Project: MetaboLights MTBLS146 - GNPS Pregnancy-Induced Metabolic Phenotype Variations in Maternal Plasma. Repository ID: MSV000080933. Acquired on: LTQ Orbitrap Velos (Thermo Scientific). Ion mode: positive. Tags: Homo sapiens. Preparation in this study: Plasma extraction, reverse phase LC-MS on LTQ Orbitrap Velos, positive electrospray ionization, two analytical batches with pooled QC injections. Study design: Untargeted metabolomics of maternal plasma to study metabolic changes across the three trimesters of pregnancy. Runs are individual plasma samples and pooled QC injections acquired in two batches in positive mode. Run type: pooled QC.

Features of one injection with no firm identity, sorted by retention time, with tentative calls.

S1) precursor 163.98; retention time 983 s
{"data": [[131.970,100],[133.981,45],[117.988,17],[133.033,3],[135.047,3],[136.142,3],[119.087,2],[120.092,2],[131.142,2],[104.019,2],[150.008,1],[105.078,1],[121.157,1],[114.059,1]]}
Reads as inorganic or metal-containing ion. This scan alone may not settle the call. Estimated probability 0.78.

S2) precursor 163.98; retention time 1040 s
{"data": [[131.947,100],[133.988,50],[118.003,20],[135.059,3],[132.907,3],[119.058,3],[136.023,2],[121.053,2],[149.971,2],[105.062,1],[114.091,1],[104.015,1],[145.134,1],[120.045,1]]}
Reads as iron adduct ion (FeC6H6NO+). This scan alone may not settle the call. Estimated probability 0.89.

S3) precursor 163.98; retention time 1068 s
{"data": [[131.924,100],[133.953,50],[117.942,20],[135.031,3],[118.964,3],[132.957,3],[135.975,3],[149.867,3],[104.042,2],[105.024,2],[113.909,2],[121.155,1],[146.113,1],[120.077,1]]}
Reads as inorganic or metal-containing ion. This scan alone may not settle the call. Estimated probability 0.78.

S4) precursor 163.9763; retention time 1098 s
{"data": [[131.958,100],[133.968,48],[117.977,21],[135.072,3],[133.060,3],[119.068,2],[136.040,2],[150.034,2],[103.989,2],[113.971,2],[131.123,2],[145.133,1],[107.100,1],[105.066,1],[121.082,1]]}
Reads as inorganic or metal-containing ion. This scan alone may not settle the call. Estimated probability 0.78.

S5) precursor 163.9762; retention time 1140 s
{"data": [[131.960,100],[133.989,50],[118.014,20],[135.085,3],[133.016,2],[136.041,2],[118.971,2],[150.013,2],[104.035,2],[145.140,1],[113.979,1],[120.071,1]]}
Reads as inorganic or metal-containing ion. This scan alone may not settle the call. Estimated probability 0.72.

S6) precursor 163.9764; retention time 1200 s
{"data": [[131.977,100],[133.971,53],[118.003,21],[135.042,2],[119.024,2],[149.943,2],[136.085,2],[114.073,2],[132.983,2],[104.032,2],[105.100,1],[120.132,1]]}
Reads as inorganic or metal-containing ion. This scan alone may not settle the call. Estimated probability 0.70.
